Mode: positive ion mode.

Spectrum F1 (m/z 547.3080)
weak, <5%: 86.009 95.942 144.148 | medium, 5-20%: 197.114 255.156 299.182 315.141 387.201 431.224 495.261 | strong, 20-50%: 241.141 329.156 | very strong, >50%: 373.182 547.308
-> C25H48NaO11+; most likely C25H48O11 as [M+Na]+. No structure assigned. It comes off at 15.0 min.

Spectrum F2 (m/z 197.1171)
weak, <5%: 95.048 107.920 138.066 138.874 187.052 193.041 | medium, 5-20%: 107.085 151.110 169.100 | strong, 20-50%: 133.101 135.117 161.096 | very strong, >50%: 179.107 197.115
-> Precursor loses H2O to 179.107, 2 H2O to 161.096, CH2O2 + H2O to 133.101. [M+H]+ of C11H16O3; a weak lead is Loliolide, CC1(C)CC(O)CC2(C)OC(=O)C=C12 or something close to it. It comes off at 15.9 min.
Possible structures for C11H16O3 [M+H]+ (probability): Loliolide, CC1(C)CC(O)CC2(C)OC(=O)C=C12 0.40; not listed 0.60

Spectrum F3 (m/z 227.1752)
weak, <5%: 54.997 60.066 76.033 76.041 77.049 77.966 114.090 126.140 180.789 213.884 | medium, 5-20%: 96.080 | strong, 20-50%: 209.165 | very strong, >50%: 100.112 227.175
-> Precursor loses H2O to 209.165. C12H23N2O2+; most likely C12H22N2O2 as [M+H]+. No structure assigned. It comes off at 16.0 min.
Possible structures for C12H22N2O2 [M+H]+ (probability): 1,8-diazacyclotetradecane-2,7-dione, O=C1CCCCC(=O)NCCCCCCN1 0.37; not listed 0.63

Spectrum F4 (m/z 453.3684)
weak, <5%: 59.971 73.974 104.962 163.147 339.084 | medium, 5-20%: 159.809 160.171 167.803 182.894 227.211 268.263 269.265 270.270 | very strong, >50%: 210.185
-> Candidate ion formulas, none certain: C26H49N2O4+, score 0.32. It comes off at 16.2 min.

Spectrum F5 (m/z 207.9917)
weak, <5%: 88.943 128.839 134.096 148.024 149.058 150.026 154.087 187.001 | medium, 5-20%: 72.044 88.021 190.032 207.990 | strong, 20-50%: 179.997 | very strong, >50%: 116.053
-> Precursor loses CO to 179.997. Small ions: 72.044 C3H6NO+. It comes off at 16.6 min.

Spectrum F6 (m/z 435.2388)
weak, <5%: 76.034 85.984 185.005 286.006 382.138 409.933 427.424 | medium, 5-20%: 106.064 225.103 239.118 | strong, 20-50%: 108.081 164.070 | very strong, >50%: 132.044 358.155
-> Best ion formula, uncertain: C25H31N4O3+. It comes off at 17.0 min.

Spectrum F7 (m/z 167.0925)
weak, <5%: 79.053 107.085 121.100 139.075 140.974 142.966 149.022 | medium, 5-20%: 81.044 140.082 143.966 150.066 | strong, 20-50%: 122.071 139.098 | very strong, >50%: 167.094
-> Precursor loses NH3 to 150.066, HCN to 140.082, CO to 139.098, CH3NO to 122.071. Small ions: 140.082 C6H10N3O+, 139.098 C6H11N4+, 122.071 C6H8N3+, 81.044 C4H5N2+. Candidate ion formulas, none certain: C7H11N4O+, score 0.81. It comes off at 17.2 min.

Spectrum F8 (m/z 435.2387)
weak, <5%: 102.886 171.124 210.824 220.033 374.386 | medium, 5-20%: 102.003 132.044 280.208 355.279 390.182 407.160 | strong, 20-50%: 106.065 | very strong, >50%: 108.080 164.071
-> Best ion formula, uncertain: C25H31N4O3+. It comes off at 17.4 min.

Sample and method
Source given for the study: environmental samples
Instrument: Q Exactive
Preparation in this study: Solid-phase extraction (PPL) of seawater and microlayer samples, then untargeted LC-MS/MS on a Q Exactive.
Run details: material: filter; extract: solid-phase extraction (PPL); setting: seaspray mesocosm
Project: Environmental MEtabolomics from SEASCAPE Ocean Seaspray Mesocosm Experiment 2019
